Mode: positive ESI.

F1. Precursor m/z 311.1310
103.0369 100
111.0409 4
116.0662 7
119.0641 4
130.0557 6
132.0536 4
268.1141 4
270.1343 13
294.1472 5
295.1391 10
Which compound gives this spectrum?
Ion formula probably C12H23O9+. Much of the strong signal is not assigned to this ion. tR 338 s.

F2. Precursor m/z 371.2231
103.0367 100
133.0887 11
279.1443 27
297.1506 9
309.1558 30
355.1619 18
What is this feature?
Ion formula probably C16H35O9+. A better scan would help confirm this. Much of the strong signal is not assigned to this ion. tR 339 s.

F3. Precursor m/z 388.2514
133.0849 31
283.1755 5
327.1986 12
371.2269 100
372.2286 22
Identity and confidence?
[M+NH4]+ of C16H34O9, probably Octaethylene glycol, OCCOCCOCCOCCOCCOCCOCCOCCO. Likely class: Organooxygen compounds. tR 340 s.
Candidates for C16H34O9 [M+NH4]+, with the chance of each: Octaethylene glycol, OCCOCCOCCOCCOCCOCCOCCOCCO 0.87; not listed 0.13
Peak formulas, by exact mass: 133.0849 = C6H13O3+; 283.1755 = C12H27O7+; 327.1986 = C14H31O8+ (C2H7NO lost); 371.2269 = C16H35O9+ (NH3 lost)

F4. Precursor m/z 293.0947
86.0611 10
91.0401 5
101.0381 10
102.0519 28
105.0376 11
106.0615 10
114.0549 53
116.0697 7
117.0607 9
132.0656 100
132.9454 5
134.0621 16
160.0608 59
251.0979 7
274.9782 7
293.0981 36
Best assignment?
[M+H]+ of C10H16N2O8, probably EDTA, O=C(O)CN(CCN(CC(=O)O)CC(=O)O)CC(=O)O. Likely class: Carboxylic acids and derivatives. tR 341 s.
Candidates for C10H16N2O8 [M+H]+, with the chance of each: EDTA, O=C(O)CN(CCN(CC(=O)O)CC(=O)O)CC(=O)O 0.87; not listed 0.13
Peak formulas, by exact mass: 101.0381 = C8H5+; 114.0549 = C5H8NO2+; 116.0697 = C5H10NO2+; 132.0656 = C5H10NO3+; 160.0608 = C6H10NO4+; 293.0981 = C10H17N2O8+ (precursor)

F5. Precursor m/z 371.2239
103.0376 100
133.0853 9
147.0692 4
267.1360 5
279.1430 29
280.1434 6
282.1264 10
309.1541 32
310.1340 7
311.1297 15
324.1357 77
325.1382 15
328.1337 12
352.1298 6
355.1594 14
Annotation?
Ion formula probably C16H35O9+. A better scan would help confirm this. tR 342 s.

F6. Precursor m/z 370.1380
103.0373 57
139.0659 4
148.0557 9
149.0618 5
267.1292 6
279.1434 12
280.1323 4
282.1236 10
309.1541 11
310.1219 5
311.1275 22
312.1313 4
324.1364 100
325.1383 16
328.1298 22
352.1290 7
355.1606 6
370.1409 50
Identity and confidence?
Composition C16H21FN3O6+; not identified further. tR 347 s.

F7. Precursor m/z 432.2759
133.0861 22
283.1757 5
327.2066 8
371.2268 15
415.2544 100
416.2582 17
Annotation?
[M+NH4]+ of C18H38O10, probably Nonaethylene glycol, OCCOCCOCCOCCOCCOCCOCCOCCOCCO. Likely class: Organooxygen compounds. tR 350 s.
Candidates for C18H38O10 [M+NH4]+, with the chance of each: Nonaethylene glycol, OCCOCCOCCOCCOCCOCCOCCOCCOCCO 0.85; not listed 0.15
Peak formulas, by exact mass: 133.0861 = C6H13O3+; 371.2268 = C16H35O9+ (C2H7NO lost); 415.2544 = C18H39O10+ (NH3 lost)

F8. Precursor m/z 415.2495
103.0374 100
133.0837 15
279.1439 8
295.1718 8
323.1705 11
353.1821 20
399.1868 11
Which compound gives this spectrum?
Ion formula probably C18H39O10+. May be an in-source fragment. tR 351 s.
Peak formulas, by exact mass: 103.0374 = C4H7O3+; 295.1718 = C13H27O7+

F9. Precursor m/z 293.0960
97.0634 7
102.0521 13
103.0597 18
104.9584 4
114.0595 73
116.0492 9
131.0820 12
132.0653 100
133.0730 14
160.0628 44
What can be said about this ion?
Fragments with one fitting formula: 132.0653 C5H10NO3+, 116.0492 C8H6N+. tR 357 s.

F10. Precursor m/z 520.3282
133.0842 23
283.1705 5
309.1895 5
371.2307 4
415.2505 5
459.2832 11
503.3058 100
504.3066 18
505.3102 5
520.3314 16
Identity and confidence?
Ion formula probably C22H50NO12+. This ion alone may not settle the call. tR 364 s.
Peak formulas, by exact mass: 133.0842 = C6H13O3+; 415.2505 = C18H39O10+; 503.3058 = C22H47O12+ (NH3 lost); 520.3314 = C22H50NO12+ (precursor)

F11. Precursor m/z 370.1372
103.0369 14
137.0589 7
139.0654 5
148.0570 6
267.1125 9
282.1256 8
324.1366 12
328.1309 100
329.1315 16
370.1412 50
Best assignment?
Ion C16H21FN3O6+, likely [M+H]+ of C16H20FN3O6; structure open. tR 364 s.

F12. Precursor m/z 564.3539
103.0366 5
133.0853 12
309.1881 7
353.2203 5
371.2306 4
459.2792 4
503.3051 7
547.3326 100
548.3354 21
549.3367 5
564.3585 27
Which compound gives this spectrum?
[M+NH4]+ of C24H50O13, probably dodecaethylene glycol, OCCOCCOCCOCCOCCOCCOCCOCCOCCOCCOCCOCCO. Likely class: Organooxygen compounds. tR 372 s.
Candidates for C24H50O13 [M+NH4]+, with the chance of each: dodecaethylene glycol, OCCOCCOCCOCCOCCOCCOCCOCCOCCOCCOCCOCCO 0.80; not listed 0.20
Peak formulas, by exact mass: 133.0853 = C6H13O3+; 309.1881 = C14H29O7+; 459.2792 = C20H43O11+; 503.3051 = C22H47O12+ (C2H7NO lost); 547.3326 = C24H51O13+ (NH3 lost); 564.3585 = C24H54NO13+ (precursor)

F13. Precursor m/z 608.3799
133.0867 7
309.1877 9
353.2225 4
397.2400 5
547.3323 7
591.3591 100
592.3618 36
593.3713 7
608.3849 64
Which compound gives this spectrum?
[M+NH4]+ of C26H54O14, probably HO-PEG13-OH, OCCOCCOCCOCCOCCOCCOCCOCCOCCOCCOCCOCCOCCO. tR 376 s.
Candidates for C26H54O14 [M+NH4]+, with the chance of each: HO-PEG13-OH, OCCOCCOCCOCCOCCOCCOCCOCCOCCOCCOCCOCCOCCO 0.75; not listed 0.25
Peak formulas, by exact mass: 309.1877 = C14H29O7+; 547.3323 = C24H51O13+ (C2H7NO lost); 591.3591 = C26H55O14+ (NH3 lost); 608.3849 = C26H58NO14+ (precursor)

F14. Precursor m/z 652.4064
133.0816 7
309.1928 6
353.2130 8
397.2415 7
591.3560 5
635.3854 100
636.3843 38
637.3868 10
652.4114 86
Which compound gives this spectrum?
[M+NH4]+ of C28H58O15, probably HO-PEG14-OH, OCCOCCOCCOCCOCCOCCOCCOCCOCCOCCOCCOCCOCCOCCO. Likely class: Organooxygen compounds. tR 383 s.
Candidates for C28H58O15 [M+NH4]+, with the chance of each: HO-PEG14-OH, OCCOCCOCCOCCOCCOCCOCCOCCOCCOCCOCCOCCOCCOCCO 0.76; not listed 0.24
Peak formulas, by exact mass: 353.2130 = C16H33O8+; 591.3560 = C26H55O14+ (C2H7NO lost); 635.3854 = C28H59O15+ (NH3 lost); 652.4114 = C28H62NO15+ (precursor)

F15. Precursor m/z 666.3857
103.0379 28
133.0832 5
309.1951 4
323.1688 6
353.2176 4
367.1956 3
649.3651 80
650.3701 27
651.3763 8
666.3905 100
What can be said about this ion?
Ion formula probably C28H60NO16+. tR 384 s.
Peak formulas, by exact mass: 103.0379 = C4H7O3+; 323.1688 = C14H27O8+; 649.3651 = C28H57O16+ (NH3 lost); 666.3905 = C28H60NO16+ (precursor)

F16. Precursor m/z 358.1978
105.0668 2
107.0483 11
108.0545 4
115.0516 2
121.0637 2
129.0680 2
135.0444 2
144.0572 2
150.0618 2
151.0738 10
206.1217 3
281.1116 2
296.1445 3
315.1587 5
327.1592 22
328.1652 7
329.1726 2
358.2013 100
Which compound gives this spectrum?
Ion formula probably C21H28NO4+. tR 389 s.
Peak formulas, by exact mass: 107.0483 = C7H7O+; 121.0637 = C8H9O+; 129.0680 = C10H9+; 135.0444 = C8H7O2+; 151.0738 = C9H11O2+; 315.1587 = C19H23O4+ (C2H5N lost); 327.1592 = C20H23O4+ (CH5N lost); 329.1726 = C20H25O4+ (CH3N lost); 358.2013 = C21H28NO4+ (precursor)

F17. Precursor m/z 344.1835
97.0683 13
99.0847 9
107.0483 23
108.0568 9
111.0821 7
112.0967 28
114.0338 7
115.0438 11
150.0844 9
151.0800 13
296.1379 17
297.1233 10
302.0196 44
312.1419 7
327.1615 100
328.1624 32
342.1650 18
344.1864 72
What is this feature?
Ion formula probably C20H26NO4+. tR 394 s.

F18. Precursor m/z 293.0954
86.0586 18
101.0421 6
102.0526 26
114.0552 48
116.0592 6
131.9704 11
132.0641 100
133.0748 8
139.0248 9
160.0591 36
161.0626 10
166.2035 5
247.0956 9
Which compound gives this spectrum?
[M+H]+ of C10H16N2O8, probably EDTA, O=C(O)CN(CCN(CC(=O)O)CC(=O)O)CC(=O)O. Likely class: Carboxylic acids and derivatives. tR 394 s.
Candidates for C10H16N2O8 [M+H]+, with the chance of each: EDTA, O=C(O)CN(CCN(CC(=O)O)CC(=O)O)CC(=O)O 0.89; not listed 0.11
Peak formulas, by exact mass: 86.0586 = C4H8NO+; 114.0552 = C5H8NO2+; 132.0641 = C5H10NO3+; 133.0748 = C8H9N2+; 160.0591 = C6H10NO4+

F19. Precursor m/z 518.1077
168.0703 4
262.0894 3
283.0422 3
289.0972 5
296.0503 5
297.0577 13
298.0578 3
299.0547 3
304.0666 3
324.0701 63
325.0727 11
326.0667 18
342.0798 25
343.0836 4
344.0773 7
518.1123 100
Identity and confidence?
Composition C24H22ClFN3O7+; not identified further. tR 398 s.

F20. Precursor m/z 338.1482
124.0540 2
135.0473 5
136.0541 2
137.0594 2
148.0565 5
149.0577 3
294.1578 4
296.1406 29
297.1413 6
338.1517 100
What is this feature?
Ion C16H21FN3O4+, likely [M+H]+ of C16H20FN3O4; structure open. tR 401 s.

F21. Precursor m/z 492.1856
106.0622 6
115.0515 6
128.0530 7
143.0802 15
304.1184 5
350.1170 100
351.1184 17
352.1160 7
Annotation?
[M+H]+ of C22H29N5O6S, probably CCN1CCN(C(=O)NC(C(=O)NCC2NC(C(=O)O)C(C)(C)S2)c2ccccc2)C(=O)C1=O. Likely class: Carboxylic acids and derivatives. tR 402 s.
Candidates for C22H29N5O6S [M+H]+, with the chance of each: CCN1CCN(C(=O)NC(C(=O)NCC2NC(C(=O)O)C(C)(C)S2)c2ccccc2)C(=O)C1=O 0.74; not listed 0.26
Peak formulas, by exact mass: 128.0530 = C6H10NS+; 143.0802 = C6H11N2O2+; 352.1160 = C20H18NO5+

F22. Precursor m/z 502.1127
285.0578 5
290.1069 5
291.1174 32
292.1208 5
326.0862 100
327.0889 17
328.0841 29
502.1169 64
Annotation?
Tentatively Cc1n2c(c[n+]1C1OC(C(=O)[O-])C(O)C(O)C1O)CN=C(c1ccccc1F)c1cc(Cl)ccc1-2 (C24H21ClFN3O6, [M+H]+). Likely class: Benzodiazepines. tR 404 s.
Candidates for C24H21ClFN3O6 [M+H]+, with the chance of each: Cc1n2c(c[n+]1C1OC(C(=O)[O-])C(O)C(O)C1O)CN=C(c1ccccc1F)c1cc(Cl)ccc1-2 0.68; not listed 0.32
Peak formulas, by exact mass: 285.0578 = C16H11ClFN2+; 502.1169 = C24H22ClFN3O6+ (precursor)

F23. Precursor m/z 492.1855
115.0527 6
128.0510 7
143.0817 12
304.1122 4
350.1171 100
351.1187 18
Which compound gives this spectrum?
[M+H]+ of C22H29N5O6S, probably CCN1CCN(C(=O)NC(C(=O)NCC2NC(C(=O)O)C(C)(C)S2)c2ccccc2)C(=O)C1=O. Likely class: Carboxylic acids and derivatives. tR 405 s.
Candidates for C22H29N5O6S [M+H]+, with the chance of each: CCN1CCN(C(=O)NC(C(=O)NCC2NC(C(=O)O)C(C)(C)S2)c2ccccc2)C(=O)C1=O 0.75; not listed 0.25
Peak formulas, by exact mass: 115.0527 = C9H7+; 128.0510 = C6H10NS+; 143.0817 = C6H11N2O2+

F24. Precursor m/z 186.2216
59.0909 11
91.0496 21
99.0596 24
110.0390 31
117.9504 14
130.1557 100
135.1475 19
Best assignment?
Composition C12H28N+; not identified further. A better scan would help confirm this. Much of the strong signal is not assigned to this ion. tR 409 s.

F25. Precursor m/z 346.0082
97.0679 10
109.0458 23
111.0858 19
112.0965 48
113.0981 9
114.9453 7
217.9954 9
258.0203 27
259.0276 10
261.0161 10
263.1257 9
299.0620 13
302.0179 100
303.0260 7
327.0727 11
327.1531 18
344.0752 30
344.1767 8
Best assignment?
Mass differences fit CO2 to 302.0179. tR 414 s.

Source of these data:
Organism: Homo sapiens
Acquired on: micrOTOF-Q II
Study design: Metabolomics and lipidomics of cells infected with SARS-CoV-2 to find biomarkers of the inflammatory condition.
Method: HPLC-MS, micrOTOF-Q II
Title: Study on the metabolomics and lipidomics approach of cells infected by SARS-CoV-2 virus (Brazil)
